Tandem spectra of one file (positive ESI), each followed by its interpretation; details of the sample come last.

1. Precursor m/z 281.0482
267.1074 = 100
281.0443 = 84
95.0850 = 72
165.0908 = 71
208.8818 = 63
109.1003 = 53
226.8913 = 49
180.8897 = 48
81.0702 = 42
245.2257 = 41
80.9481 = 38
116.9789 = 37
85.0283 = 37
Likely inorganic or metal-containing ion. This scan alone may not settle the call. Retention time: 16.1 min. Energy setting: 32.

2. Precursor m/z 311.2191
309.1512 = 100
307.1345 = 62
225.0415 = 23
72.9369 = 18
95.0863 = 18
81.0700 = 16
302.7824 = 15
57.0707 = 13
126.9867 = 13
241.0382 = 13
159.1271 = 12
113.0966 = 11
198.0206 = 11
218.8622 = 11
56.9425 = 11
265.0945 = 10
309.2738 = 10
Low-mass fragments fit 113.0966 C7H13O+, 81.0700 C6H9+. No formula scored well. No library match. The spectrum may be mixed. Retention time: 16.1 min. Energy setting: 32.

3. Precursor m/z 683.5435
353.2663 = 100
Best ion formula, uncertain: C38H76NaO8+. This scan alone may not settle the call. Retention time: 16.1 min. Energy setting: 32.

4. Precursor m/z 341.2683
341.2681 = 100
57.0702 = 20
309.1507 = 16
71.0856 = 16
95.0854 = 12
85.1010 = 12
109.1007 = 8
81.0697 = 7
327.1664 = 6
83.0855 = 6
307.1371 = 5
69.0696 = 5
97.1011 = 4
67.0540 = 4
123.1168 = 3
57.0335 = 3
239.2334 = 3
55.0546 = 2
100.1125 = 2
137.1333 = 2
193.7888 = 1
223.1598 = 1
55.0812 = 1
Best ion formula, uncertain: C20H37O4+. The call may need more than this one scan. Retention time: 16.1 min. Energy setting: 32.

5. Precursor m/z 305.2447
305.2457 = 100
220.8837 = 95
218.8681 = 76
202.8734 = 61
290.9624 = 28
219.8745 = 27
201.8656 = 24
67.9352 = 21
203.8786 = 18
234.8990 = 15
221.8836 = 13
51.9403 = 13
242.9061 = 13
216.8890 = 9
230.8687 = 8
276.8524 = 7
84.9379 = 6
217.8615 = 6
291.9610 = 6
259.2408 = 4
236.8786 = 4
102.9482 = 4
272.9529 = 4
The ion is C18H34NaO2+. This ion alone may not settle the call. Much of the strong signal is not assigned to this ion. The spectrum may be mixed. Retention time: 16.1 min. Energy setting: 32.

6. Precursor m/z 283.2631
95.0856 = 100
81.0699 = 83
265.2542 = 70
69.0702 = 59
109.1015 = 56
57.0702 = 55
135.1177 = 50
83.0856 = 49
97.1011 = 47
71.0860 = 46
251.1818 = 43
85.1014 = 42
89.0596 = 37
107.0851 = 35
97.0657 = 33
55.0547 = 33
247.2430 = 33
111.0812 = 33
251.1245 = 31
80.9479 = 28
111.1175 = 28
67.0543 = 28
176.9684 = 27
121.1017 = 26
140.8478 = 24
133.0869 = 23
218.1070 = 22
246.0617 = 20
Precursor loses 2 H2O to 247.2430. Low-mass fragments fit 95.0856 C7H11+, 81.0699 C6H9+, 69.0702 C5H9+. No formula scored well. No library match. Retention time: 16.1 min. Energy setting: 32.

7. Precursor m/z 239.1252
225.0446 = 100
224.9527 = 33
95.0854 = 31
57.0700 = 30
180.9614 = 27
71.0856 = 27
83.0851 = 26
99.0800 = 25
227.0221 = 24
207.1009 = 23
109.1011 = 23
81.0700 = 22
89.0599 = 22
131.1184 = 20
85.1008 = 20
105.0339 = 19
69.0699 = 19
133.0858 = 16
Likely metal adduct ion. This scan alone may not settle the call. The spectrum may be mixed. Retention time: 16.1 min. Energy setting: 32.

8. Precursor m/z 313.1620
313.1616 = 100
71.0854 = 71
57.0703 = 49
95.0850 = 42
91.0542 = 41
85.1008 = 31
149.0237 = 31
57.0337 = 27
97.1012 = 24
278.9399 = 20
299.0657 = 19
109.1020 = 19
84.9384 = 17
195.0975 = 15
Likely siloxane background ion. This scan alone may not settle the call. The spectrum may be mixed. Retention time: 16.1 min. Energy setting: 32.

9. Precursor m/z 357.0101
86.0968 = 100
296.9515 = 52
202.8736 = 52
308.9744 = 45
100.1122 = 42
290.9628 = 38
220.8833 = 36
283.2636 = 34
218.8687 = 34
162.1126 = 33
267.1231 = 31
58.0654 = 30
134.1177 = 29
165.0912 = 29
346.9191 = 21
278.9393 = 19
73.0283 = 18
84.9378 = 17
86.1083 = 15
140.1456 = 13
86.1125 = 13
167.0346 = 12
Likely inorganic or metal-containing ion. The spectrum may be mixed. Retention time: 16.1 min. Energy setting: 32.

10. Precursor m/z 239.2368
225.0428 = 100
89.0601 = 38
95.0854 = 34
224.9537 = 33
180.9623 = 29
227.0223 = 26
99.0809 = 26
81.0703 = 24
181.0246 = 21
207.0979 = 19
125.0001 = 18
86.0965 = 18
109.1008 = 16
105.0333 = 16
Low-mass fragments fit 99.0809 C6H11O+, 95.0854 C7H11+, 81.0703 C6H9+. No formula scored well. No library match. The spectrum may be mixed. Retention time: 16.1 min. Energy setting: 32.

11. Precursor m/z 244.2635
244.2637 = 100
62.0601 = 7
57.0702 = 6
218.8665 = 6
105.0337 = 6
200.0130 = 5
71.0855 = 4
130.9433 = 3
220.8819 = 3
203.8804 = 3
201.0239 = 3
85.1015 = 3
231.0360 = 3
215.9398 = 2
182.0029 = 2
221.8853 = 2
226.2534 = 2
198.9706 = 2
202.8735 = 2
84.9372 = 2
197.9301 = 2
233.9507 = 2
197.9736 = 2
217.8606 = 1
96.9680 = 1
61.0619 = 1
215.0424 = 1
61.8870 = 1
C15H34NO+; most likely C15H33NO as [M+H]+. No structure assigned. The spectrum may be mixed. Retention time: 16.1 min. Energy setting: 32.

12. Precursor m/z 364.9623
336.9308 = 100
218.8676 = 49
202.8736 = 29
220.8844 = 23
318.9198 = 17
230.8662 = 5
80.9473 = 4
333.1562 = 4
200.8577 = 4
Likely inorganic or metal-containing ion. Retention time: 16.1 min. Energy setting: 32.

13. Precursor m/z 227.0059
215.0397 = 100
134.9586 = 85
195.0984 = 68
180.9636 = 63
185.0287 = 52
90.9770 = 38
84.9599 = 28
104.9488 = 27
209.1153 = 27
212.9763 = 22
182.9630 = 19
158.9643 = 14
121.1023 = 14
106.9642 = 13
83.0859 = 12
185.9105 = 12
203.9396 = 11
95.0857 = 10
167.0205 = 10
Likely nickel adduct ion: NiC6H12NO3Na+. The spectrum may be mixed. Retention time: 16.1 min. Energy setting: 32.

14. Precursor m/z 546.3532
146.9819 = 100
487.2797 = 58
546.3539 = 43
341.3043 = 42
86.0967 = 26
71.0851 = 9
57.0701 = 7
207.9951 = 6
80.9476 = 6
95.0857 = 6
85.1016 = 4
Precursor loses C3H9N to 487.2797. C26H54NNaO7P+; most likely C26H54NO7P as [M+Na]+. No structure assigned. Retention time: 16.1 min. Energy setting: 32.

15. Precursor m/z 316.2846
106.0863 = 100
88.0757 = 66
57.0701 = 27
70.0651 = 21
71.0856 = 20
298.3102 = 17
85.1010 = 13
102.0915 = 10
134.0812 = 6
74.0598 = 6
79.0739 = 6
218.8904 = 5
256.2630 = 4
C18H38NO3+; most likely C18H37NO3 as [M+H]+. No structure assigned. The spectrum may be mixed. Retention time: 16.1 min. Energy setting: 32.
Structure candidates for C18H37NO3 [M+H]+, most likely first: N,N-bis(2-hydroxyethyl)tetradecanamide, CCCCCCCCCCCCCC(=O)N(CCO)CCO, p=0.25 | none of these, p=0.75

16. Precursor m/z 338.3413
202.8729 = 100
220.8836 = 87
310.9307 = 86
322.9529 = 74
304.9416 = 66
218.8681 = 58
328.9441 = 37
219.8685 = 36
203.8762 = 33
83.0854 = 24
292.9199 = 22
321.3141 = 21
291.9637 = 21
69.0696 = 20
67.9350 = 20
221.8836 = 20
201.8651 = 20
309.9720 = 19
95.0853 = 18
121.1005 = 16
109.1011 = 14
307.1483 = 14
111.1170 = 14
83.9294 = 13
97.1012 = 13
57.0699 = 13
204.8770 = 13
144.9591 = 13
Best ion formula, uncertain: C22H44NO+. Much of the strong signal is not assigned to this ion. The spectrum may be mixed. Retention time: 16.1 min. Energy setting: 32.

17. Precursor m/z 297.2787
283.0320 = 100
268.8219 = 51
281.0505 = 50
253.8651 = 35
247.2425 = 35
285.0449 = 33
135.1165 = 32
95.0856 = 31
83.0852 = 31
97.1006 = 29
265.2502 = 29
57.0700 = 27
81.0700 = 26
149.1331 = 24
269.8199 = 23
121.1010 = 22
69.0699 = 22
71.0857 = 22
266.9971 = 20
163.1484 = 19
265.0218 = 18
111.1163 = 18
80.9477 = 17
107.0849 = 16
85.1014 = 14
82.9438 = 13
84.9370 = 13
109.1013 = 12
Best ion formula, uncertain: C19H37O2+. The spectrum may be mixed. Retention time: 16.1 min. Energy setting: 32.

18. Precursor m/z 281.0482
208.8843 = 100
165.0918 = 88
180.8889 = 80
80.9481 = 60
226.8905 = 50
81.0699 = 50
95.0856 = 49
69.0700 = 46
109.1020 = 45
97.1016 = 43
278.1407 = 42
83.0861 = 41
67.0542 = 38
Likely inorganic or metal-containing ion. This scan alone may not settle the call. Retention time: 16.1 min. Energy setting: 32.

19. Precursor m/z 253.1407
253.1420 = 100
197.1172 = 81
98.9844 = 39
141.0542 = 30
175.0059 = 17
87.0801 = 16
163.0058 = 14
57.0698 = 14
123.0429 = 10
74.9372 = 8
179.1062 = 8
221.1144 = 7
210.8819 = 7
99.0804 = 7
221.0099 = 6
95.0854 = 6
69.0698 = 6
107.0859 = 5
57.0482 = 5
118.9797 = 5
Best ion formula, uncertain: C12H22NaO4+. The spectrum may be mixed. Retention time: 16.1 min. Energy setting: 32.
Structure candidates for C12H22O4 [M+Na]+, most likely first: Dodecanedioic acid, O=C(O)CCCCCCCCCCC(=O)O, p=0.40 | none of these, p=0.60

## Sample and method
Organism or sample type: Homo sapiens
Acquired on: Thermo Q Exactive HF-X Orbitrap
Birth outcome: Not-live birth
Clinical group: normal semen quality
Material: seminal plasma
This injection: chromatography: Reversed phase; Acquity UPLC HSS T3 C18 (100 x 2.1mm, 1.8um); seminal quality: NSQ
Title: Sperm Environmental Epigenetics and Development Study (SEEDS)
